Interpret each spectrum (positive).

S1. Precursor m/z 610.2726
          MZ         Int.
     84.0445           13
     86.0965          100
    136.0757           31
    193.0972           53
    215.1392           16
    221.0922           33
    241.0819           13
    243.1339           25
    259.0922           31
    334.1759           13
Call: Low-mass fragments fit 136.0757 C8H10NO+, 86.0965 C5H12N+, 84.0445 C4H6NO+. Retention time: 216 s.

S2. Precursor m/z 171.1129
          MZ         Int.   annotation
     72.0447            5 C3H6NO+ (loss of C5H9NO)
     72.0811          100 C4H10N+ (loss of C4H5NO2)
     86.0965           22 C5H12N+ (loss of C3H3NO2)
     88.9526            4
     89.0710            8 C3H9N2O+ (loss of C5H6O)
    125.9611            3
    130.9665            6
    143.1179           22 C7H15N2O+ (loss of CO)
    148.0185            4
    148.9771           14
Call: C8H15N2O2+; most likely C8H14N2O2 as [M+H]+. No structure assigned. Retention time: 200 s.
Candidates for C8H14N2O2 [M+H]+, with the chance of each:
2-methyl-5-propan-2-yl-2,5-dihydropyrazine-3,6-diol, CC1N=C(O)C(C(C)C)N=C1O, p=0.08
3-(2-methylpropyl)piperazine-2,5-dione, CC(C)CC1NC(=O)CNC1=O, p=0.04
something else, p=0.88

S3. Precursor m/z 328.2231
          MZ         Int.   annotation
     70.0654          100     C4H8N+
     72.0810           20    C4H10N+
     86.0965            6    C5H12N+
    169.1336           14  C9H17N2O+
    183.1492            3
    197.1284           12 C10H17N2O2+
    215.1392           13 C10H19N2O3+
    229.1547           94 C11H21N2O3+ (loss of C5H9NO)
    230.1580            5
    328.2229           11  precursor
Call: Tentatively Diprotin B, CC(C)CC(NC(=O)C1CCCN1C(=O)C(N)C(C)C)C(=O)O or a related isomer (C16H29N3O4, [M+H]+). Class: Carboxylic acids and derivatives. Retention time: 208 s.
Candidates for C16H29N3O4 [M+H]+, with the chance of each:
Diprotin B, CC(C)CC(NC(=O)C1CCCN1C(=O)C(N)C(C)C)C(=O)O, p=0.30
CCC(C)C(NC(=O)C1CCCN1C(=O)C(N)C(C)C)C(=O)O, p=0.11
something else, p=0.59

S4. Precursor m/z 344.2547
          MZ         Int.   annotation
     69.0702            2
     86.0965          100    C5H12N+
     87.0998            2
    199.1805           44 C11H23N2O+
    227.1755           13 C12H23N2O2+
    231.1704            5 C11H23N2O3+
Call: Tentatively Leu-Ile-Val, CCC(C)C(NC(=O)C(N)CC(C)C)C(=O)NC(C(=O)O)C(C)C or a related isomer (C17H33N3O4, [M+H]+). Retention time: 232 s.
Candidates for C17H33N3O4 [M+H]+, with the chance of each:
Ile-Ile-Val, CCC(C)C(N)C(=O)NC(C(=O)NC(C(=O)O)C(C)C)C(C)CC, p=0.18
Leu-Ile-Val, CCC(C)C(NC(=O)C(N)CC(C)C)C(=O)NC(C(=O)O)C(C)C, p=0.07
Ile-Leu-Val, CCC(C)C(N)C(=O)NC(CC(C)C)C(=O)NC(C(=O)O)C(C)C, p=0.07
Leu-Leu-Val, CC(C)CC(N)C(=O)NC(CC(C)C)C(=O)NC(C(=O)O)C(C)C, p=0.05
something else, p=0.63

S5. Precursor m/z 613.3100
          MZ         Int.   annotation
     70.0655          100     C4H8N+
     84.0445           31    C4H6NO+
     84.0809           27    C5H10N+
     86.0966           26    C5H12N+
    110.0715           16    C5H8N3+
    112.0869           31   C5H10N3+
    129.1021           20  C6H13N2O+
    157.1085           67  C6H13N4O+
    240.1458           23 C10H18N5O2+
    613.3090           24  precursor
Call: Best ion formula, uncertain: C29H41N8O7+. Retention time: 201 s.

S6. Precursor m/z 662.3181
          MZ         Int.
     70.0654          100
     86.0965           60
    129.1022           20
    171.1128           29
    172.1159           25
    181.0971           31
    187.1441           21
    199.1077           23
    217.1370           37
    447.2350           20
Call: Low-mass fragments fit 171.1128 C8H15N2O2+, 129.1022 C6H13N2O+, 86.0965 C5H12N+, 70.0654 C4H8N+. Retention time: 223 s.

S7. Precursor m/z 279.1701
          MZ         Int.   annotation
     86.0965          100    C5H12N+
     87.0997            3
    120.0808           14    C8H10N+
    166.0863           11  C9H12NO2+
    279.1701            3  precursor
Call: Tentatively H-Leu-Phe-OH, CC(C)CC(N)C(=O)NC(Cc1ccccc1)C(=O)O or a related isomer (C15H22N2O3, [M+H]+). Retention time: 234 s.
Candidates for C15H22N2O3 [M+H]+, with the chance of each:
H-Leu-Phe-OH, CC(C)CC(N)C(=O)NC(Cc1ccccc1)C(=O)O, p=0.53
H-Ile-Phe, CCC(C)C(N)C(=O)NC(Cc1ccccc1)C(=O)O, p=0.06
something else, p=0.41

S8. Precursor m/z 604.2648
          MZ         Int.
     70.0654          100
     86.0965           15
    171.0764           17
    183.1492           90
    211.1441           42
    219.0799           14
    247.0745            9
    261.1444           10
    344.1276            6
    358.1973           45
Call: Low-mass fragments fit 171.0764 C7H11N2O3+, 86.0965 C5H12N+, 70.0654 C4H8N+. Tentative formulas, best first: C33H38N3O8+ (90% of fragment height). Retention time: 223 s.

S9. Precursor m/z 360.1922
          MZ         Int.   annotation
     70.0654          100     C4H8N+
     86.0965            4
     98.0601            3
    116.0706           15  C5H10NO2+
    120.0808           29    C8H10N+
    213.1235           47 C10H17N2O3+
    217.1338           31 C13H17N2O+
    245.1284           20 C14H17N2O2+
    247.1111            4   C18H15O+
    360.1922            5  precursor
Call: Likely Phe-Pro-Pro, NC(Cc1ccccc1)C(=O)N1CCCC1C(=O)N1CCCC1C(=O)O or a close isomer (C19H25N3O4, [M+H]+). Retention time: 216 s.
Candidates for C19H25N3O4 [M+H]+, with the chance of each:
Phe-Pro-Pro, NC(Cc1ccccc1)C(=O)N1CCCC1C(=O)N1CCCC1C(=O)O, p=0.74
something else, p=0.26

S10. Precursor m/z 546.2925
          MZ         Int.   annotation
     70.0654          100     C4H8N+
     72.0810            7    C4H10N+
    116.0706           25  C5H10NO2+
    136.0757           17   C8H10NO+
    143.1179           13  C7H15N2O+
    233.1285           87 C13H17N2O2+
    234.1319            7
    261.1232           63 C14H17N2O3+
    279.1336            8 C14H19N2O4+
    376.1868           22 C19H26N3O5+
Call: Tentatively CC(N)C(=O)NC(C(=O)N1CCCC1C(=O)NC(Cc1ccc(O)cc1)C(=O)N1CCCC1C(=O)O)C(C)C or a related isomer (C27H39N5O7, [M+H]+). Retention time: 227 s.
Candidates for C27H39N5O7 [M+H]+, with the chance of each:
CC(N)C(=O)NC(C(=O)N1CCCC1C(=O)NC(Cc1ccc(O)cc1)C(=O)N1CCCC1C(=O)O)C(C)C, p=0.57
something else, p=0.43

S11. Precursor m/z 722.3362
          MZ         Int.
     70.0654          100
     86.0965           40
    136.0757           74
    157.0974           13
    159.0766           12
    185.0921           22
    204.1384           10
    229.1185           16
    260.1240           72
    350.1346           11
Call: Low-mass fragments fit 159.0766 C6H11N2O3+, 157.0974 C7H13N2O2+, 136.0757 C8H10NO+, 86.0965 C5H12N+, 70.0654 C4H8N+. Retention time: 207 s.

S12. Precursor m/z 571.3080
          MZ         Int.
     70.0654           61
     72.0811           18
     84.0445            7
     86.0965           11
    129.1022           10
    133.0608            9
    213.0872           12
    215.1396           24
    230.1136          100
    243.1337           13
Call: Low-mass fragments fit 129.1022 C6H13N2O+, 86.0965 C5H12N+, 84.0445 C4H6NO+, 72.0811 C4H10N+, 70.0654 C4H8N+. Tentative formulas, best first: C25H43N6O9+ (97% of fragment height). Retention time: 203 s.

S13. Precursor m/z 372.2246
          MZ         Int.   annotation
     70.0654          100     C4H8N+
     84.0808           11    C5H10N+
    115.0866           34  C5H11N2O+
    129.1022           23  C6H13N2O+
    147.1128            8 C6H15N2O2+
    198.1236           15 C9H16N3O2+
    226.1187           43 C10H16N3O3+
    257.1606           11 C11H21N4O3+
    258.1443           18 C11H20N3O4+
    372.2242           43  precursor
Call: Tentatively prolylglutaminyllysine, NCCCCC(NC(=O)C(CCC(N)=O)NC(=O)C1CCCN1)C(=O)O or a related isomer (C16H29N5O5, [M+H]+). Retention time: 202 s.
Candidates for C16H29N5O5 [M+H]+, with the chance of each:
prolylglutaminyllysine, NCCCCC(NC(=O)C(CCC(N)=O)NC(=O)C1CCCN1)C(=O)O, p=0.52
something else, p=0.48

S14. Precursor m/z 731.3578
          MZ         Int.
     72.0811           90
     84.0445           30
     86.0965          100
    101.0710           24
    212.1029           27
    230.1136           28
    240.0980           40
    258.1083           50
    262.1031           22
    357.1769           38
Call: Low-mass fragments fit 101.0710 C4H9N2O+, 86.0965 C5H12N+, 84.0445 C4H6NO+, 72.0811 C4H10N+. Retention time: 199 s.

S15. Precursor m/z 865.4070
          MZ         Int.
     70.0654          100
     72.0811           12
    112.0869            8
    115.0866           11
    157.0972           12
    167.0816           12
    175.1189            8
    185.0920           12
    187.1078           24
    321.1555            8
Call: Low-mass fragments fit 167.0816 C8H11N2O2+, 157.0972 C7H13N2O2+, 115.0866 C5H11N2O+, 112.0869 C5H10N3+, 72.0811 C4H10N+, 70.0654 C4H8N+. Retention time: 199 s.

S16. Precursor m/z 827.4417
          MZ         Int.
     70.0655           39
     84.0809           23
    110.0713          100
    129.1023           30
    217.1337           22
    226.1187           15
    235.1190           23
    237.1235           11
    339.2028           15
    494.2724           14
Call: Low-mass fragments fit 129.1023 C6H13N2O+, 110.0713 C5H8N3+, 84.0809 C5H10N+, 70.0655 C4H8N+. Retention time: 211 s.

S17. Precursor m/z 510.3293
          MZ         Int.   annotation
     70.0654           40     C4H8N+
     72.0810           23    C4H10N+
     84.0809            4
    116.0706           16  C5H10NO2+
    129.1022            6  C6H13N2O+
    171.1492           14  C9H19N2O+
    197.1284            4
    199.1441           16 C10H19N2O2+
    213.1235          100 C10H17N2O3+
    214.1269            5
Call: Tentatively CC(C)C(N)C(=O)NC(C(=O)NC(C(=O)N1CCCC1C(=O)N1CCCC1C(=O)O)C(C)C)C(C)C or a related isomer (C25H43N5O6, [M+H]+). Retention time: 220 s.
Candidates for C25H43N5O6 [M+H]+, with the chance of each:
CC(C)C(N)C(=O)NC(C(=O)NC(C(=O)N1CCCC1C(=O)N1CCCC1C(=O)O)C(C)C)C(C)C, p=0.65
something else, p=0.35

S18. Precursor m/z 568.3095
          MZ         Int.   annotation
     70.0654           45     C4H8N+
     84.0445           12    C4H6NO+
     86.0965           26    C5H12N+
    116.0706           17  C5H10NO2+
    198.0873           11 C8H12N3O3+
    213.1234          100 C10H17N2O3+
    225.0983           17 C9H13N4O3+
    226.0822           13 C9H12N3O4+
    243.1087           26 C9H15N4O4+
    356.1930           15 C15H26N5O5+
Call: Tentatively CCC(C)C(NC(=O)C(CC(N)=O)NC(=O)C(N)CCC(N)=O)C(=O)N1CCCC1C(=O)N1CCCC1C(=O)O or a related isomer (C25H41N7O8, [M+H]+). Retention time: 207 s.
Candidates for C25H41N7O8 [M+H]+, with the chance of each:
CCC(C)C(NC(=O)C(CC(N)=O)NC(=O)C(N)CCC(N)=O)C(=O)N1CCCC1C(=O)N1CCCC1C(=O)O, p=0.22
CC(C)CC(NC(=O)C(CC(N)=O)NC(=O)C(N)CCC(N)=O)C(=O)N1CCCC1C(=O)N1CCCC1C(=O)O (in silico), p=0.04
something else, p=0.74

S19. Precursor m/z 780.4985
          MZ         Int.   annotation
     70.0655          100     C4H8N+
     72.0811           12    C4H10N+
    115.0867           19  C5H11N2O+
    169.1336           43  C9H17N2O+
    185.1649           18 C10H21N2O+
    197.1285           15 C10H17N2O2+
    213.1598           21 C11H21N2O2+
    226.1188           38 C10H16N3O3+
    258.1445           11 C11H20N3O4+
    372.2244           41
Call: Tentatively CC(C)CC(NC(=O)C(N)C(C)C)C(=O)N1CCCC1C(=O)NC(C(=O)N1CCCC1C(=O)NC(CCC(N)=O)C(=O)NC(CCCCN)C(=O)O)C(C)C or a related isomer (C37H65N9O9, [M+H]+). Retention time: 210 s.
Candidates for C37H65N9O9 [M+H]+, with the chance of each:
CC(C)CC(NC(=O)C(N)C(C)C)C(=O)N1CCCC1C(=O)NC(C(=O)N1CCCC1C(=O)NC(CCC(N)=O)C(=O)NC(CCCCN)C(=O)O)C(C)C, p=0.14
something else, p=0.86

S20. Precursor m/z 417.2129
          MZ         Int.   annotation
     70.0654          100     C4H8N+
    116.0706           50  C5H10NO2+
    120.0808           34    C8H10N+
    127.0865            7  C6H11N2O+
    155.0815           21 C7H11N2O2+
    173.0921           57 C7H13N2O3+
    217.1337           23 C13H17N2O+
    245.1284           15 C14H17N2O2+
    270.1446           39 C12H20N3O4+
    417.2133           17  precursor
Call: Likely NC(Cc1ccccc1)C(=O)N1CCCC1C(=O)NCC(=O)N1CCCC1C(=O)O or a close isomer (C21H28N4O5, [M+H]+). Retention time: 225 s.
Candidates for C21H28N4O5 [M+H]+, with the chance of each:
NC(Cc1ccccc1)C(=O)N1CCCC1C(=O)NCC(=O)N1CCCC1C(=O)O, p=0.72
something else, p=0.28

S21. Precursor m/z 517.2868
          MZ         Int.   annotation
     68.0498            9     C4H6N+
     70.0655           38     C4H8N+
     85.0762           15    C4H9N2+
     86.0602            8    C4H8NO+
    128.0707           43  C6H10NO2+
    130.0863          100  C6H12NO2+
    131.0815            9 C5H11N2O2+
    145.0972           21 C6H13N2O2+
    163.1078           11 C6H15N2O3+
    257.1496           43 C12H21N2O4+
Call: Best ion formula, uncertain: C23H41N4O9+. Class: Carboxylic acids and derivatives. Retention time: 200 s.

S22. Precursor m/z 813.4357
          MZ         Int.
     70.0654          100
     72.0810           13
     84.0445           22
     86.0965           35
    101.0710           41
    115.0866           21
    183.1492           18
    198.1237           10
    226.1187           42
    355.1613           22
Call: Low-mass fragments fit 115.0866 C5H11N2O+, 101.0710 C4H9N2O+, 86.0965 C5H12N+, 84.0445 C4H6NO+, 72.0810 C4H10N+, 70.0654 C4H8N+. Retention time: 236 s.

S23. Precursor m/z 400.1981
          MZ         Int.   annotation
     70.0654           84     C4H8N+
    110.0713          100    C5H8N3+
    235.1189           47 C11H15N4O2+
    263.1388           47 C14H19N2O3+
    264.1416            4
    336.1818            4
    364.1768           39 C20H22N5O2+ (loss of 2 H2O)
    365.1800            5
    382.1874           22 C20H24N5O3+ (loss of H2O)
    400.1978            6  precursor
Call: Tentatively NC(Cc1cnc[nH]1)C(=O)N1CCCC1C(=O)NC(Cc1ccccc1)C(=O)O or a related isomer (C20H25N5O4, [M+H]+). Retention time: 219 s.
Candidates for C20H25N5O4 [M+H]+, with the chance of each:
NC(Cc1cnc[nH]1)C(=O)N1CCCC1C(=O)NC(Cc1ccccc1)C(=O)O, p=0.45
something else, p=0.55

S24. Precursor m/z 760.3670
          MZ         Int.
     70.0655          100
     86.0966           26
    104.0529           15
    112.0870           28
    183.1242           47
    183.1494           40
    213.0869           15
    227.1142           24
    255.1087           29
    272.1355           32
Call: Low-mass fragments fit 112.0870 C5H10N3+, 86.0966 C5H12N+, 70.0655 C4H8N+. Retention time: 206 s.

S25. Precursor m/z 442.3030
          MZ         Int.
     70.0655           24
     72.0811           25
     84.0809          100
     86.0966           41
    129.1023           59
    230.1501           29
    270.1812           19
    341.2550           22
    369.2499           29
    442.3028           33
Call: Tentative formulas, best first: C21H40N5O5+ (100% of fragment height). If right, neutral C21H39N5O5, [M+H]+. Assuming C21H40N5O5+: peaks explained: 369.2499 C18H33N4O4+, 341.2550 C17H33N4O3+, 270.1812 C13H24N3O3+, 230.1501 C10H20N3O3+, 129.1023 C6H13N2O+, 86.0966 C5H12N+, 84.0809 C5H10N+, 72.0811 C4H10N+, 70.0655 C4H8N+. Retention time: 201 s.

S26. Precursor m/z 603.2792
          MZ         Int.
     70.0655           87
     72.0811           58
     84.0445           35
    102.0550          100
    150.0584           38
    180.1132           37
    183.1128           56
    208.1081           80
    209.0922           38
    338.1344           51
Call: Low-mass fragments fit 102.0550 C4H8NO2+, 84.0445 C4H6NO+, 72.0811 C4H10N+, 70.0655 C4H8N+. Retention time: 207 s.

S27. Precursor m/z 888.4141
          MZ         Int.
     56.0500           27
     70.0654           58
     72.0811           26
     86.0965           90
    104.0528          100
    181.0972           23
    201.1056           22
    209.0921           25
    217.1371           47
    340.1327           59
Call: Low-mass fragments fit 86.0965 C5H12N+, 72.0811 C4H10N+, 70.0654 C4H8N+, 56.0500 C3H6N+. Retention time: 235 s.

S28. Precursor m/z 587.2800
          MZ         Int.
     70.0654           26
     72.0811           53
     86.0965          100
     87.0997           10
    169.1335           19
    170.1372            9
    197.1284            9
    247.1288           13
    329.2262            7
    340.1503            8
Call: Low-mass fragments fit 169.1335 C9H17N2O+, 86.0965 C5H12N+, 72.0811 C4H10N+, 70.0654 C4H8N+. Retention time: 229 s.

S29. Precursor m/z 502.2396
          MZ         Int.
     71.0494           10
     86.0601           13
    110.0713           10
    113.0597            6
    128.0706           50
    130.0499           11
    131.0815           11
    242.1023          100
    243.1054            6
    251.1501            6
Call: Low-mass fragments fit 131.0815 C5H11N2O2+, 130.0499 C5H8NO3+, 128.0706 C6H10NO2+, 113.0597 C6H9O2+, 110.0713 C5H8N3+, 86.0601 C4H8NO+, 71.0494 C4H7O+. Tentative formulas, best first: C22H36N3O10+ (92% of fragment height). Retention time: 220 s.

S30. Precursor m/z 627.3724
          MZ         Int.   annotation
     70.0654          100     C4H8N+
     86.0965           31    C5H12N+
    169.1336           24  C9H17N2O+
    183.1492           31 C10H19N2O+
    197.1284           29 C10H17N2O2+
    211.1441           21 C11H19N2O2+
    217.1185           49 C9H17N2O4+
    294.1809           12 C15H24N3O3+
    312.1913           17 C15H26N3O4+
    411.2603           15
Call: Tentatively CCC(C)C(NC(=O)C1CCCN1C(=O)C(N)C(C)C)C(=O)NC(C(=O)N1CCCC1C(=O)NC(C(=O)O)C(C)O)C(C)O or a related isomer (C29H50N6O9, [M+H]+). Retention time: 215 s.
Candidates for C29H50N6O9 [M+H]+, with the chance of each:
CCC(C)C(NC(=O)C1CCCN1C(=O)C(N)C(C)C)C(=O)NC(C(=O)N1CCCC1C(=O)NC(C(=O)O)C(C)O)C(C)O, p=0.12
CC(C)CC(NC(=O)C1CCCN1C(=O)C(N)C(C)C)C(=O)NC(C(=O)N1CCCC1C(=O)NC(C(=O)O)C(C)O)C(C)O (in silico), p=0.03
something else, p=0.85

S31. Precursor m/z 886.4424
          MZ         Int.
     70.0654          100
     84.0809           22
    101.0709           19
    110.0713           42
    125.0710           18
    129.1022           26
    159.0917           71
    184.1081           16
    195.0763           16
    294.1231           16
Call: Low-mass fragments fit 159.0917 C10H11N2+, 129.1022 C6H13N2O+, 125.0710 C6H9N2O+, 110.0713 C5H8N3+, 101.0709 C4H9N2O+, 84.0809 C5H10N+, 70.0654 C4H8N+. Retention time: 221 s.

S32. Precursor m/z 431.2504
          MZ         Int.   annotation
     70.0654          100     C4H8N+
     74.0603           54    C3H8NO+
     86.0965           10    C5H12N+
    132.1019           14  C6H14NO2+
    171.1129           59 C8H15N2O2+
    199.1077           47 C9H15N2O3+
    215.1392           18 C10H19N2O3+
    233.1496           30 C10H21N2O4+
    330.2022           17 C15H28N3O5+
    431.2500           19  precursor
Call: C19H35N4O7+; most likely C19H34N4O7 as [M+H]+. No structure assigned. Retention time: 212 s.
Candidates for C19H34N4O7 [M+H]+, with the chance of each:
CCC(C)C(NC(=O)C(NC(=O)C1CCCN1C(=O)C(N)C(C)O)C(C)O)C(=O)O (in silico), p=0.07
CC(C)CC(NC(=O)C(NC(=O)C1CCCN1C(=O)C(N)C(C)O)C(C)O)C(=O)O (in silico), p=0.06
something else, p=0.87

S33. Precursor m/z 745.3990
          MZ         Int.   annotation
     70.0654           17     C4H8N+
     84.0445            6    C4H6NO+
     86.0601           39    C4H8NO+
    113.0596            6    C6H9O2+
    113.0708            5   C5H9N2O+
    114.0550           37   C5H8NO2+
    116.0706            6  C5H10NO2+
    131.0815          100 C5H11N2O2+
    149.0921           17 C5H13N2O3+
    226.1186            5 C10H16N3O3+
Call: Tentatively CC(=CC(=O)N(O)CCCC(N)C(=O)OCCC(C)=CC(=O)N(O)CCCC(N)C(=O)OCCC(C)=CC(=O)N(O)CCCC(N)C(=O)O)CCO or a related isomer (C33H56N6O13, [M+H]+). Retention time: 230 s.
Candidates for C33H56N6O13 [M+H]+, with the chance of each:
CC(=CC(=O)N(O)CCCC(N)C(=O)OCCC(C)=CC(=O)N(O)CCCC(N)C(=O)OCCC(C)=CC(=O)N(O)CCCC(N)C(=O)O)CCO, p=0.40
Des(diserylglycyl)ferrirhodin, CC(=CC(=O)N(O)CCCC(N)C(O)=NC(CCCN(O)C(=O)C=C(C)CCO)C(O)=NC(CCCN(O)C(=O)C=C(C)CCO)C(=O)O)CCO, p=0.17
something else, p=0.43

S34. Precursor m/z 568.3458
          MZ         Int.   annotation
     70.0654          100     C4H8N+
    115.0866           29  C5H11N2O+
    129.1022           11  C6H13N2O+
    169.1336           23  C9H17N2O+
    198.1236           15 C9H16N3O2+
    226.1187           53 C10H16N3O3+
    257.1607           10 C11H21N4O3+
    258.1444           17 C11H20N3O4+
    372.2243           71 C16H30N5O5+
    568.3454           10  precursor
Call: Likely CC(C)C(NC(=O)C1CCCN1)C(=O)N1CCCC1C(=O)NC(CCC(N)=O)C(=O)NC(CCCCN)C(=O)O or a close isomer (C26H45N7O7, [M+H]+). Class: Polypeptides. Retention time: 211 s.
Candidates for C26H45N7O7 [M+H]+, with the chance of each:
CC(C)C(NC(=O)C1CCCN1)C(=O)N1CCCC1C(=O)NC(CCC(N)=O)C(=O)NC(CCCCN)C(=O)O, p=0.75
something else, p=0.25

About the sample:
Source given for the study: food fermentation metagenome
MS platform: Q Exactive
Preparation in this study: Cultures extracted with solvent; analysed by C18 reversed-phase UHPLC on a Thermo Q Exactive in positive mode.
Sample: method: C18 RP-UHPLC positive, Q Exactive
Study: cheese cultures - Jan 2018
Keywords: cheese, bacteria, fungi, untargeted
MassIVE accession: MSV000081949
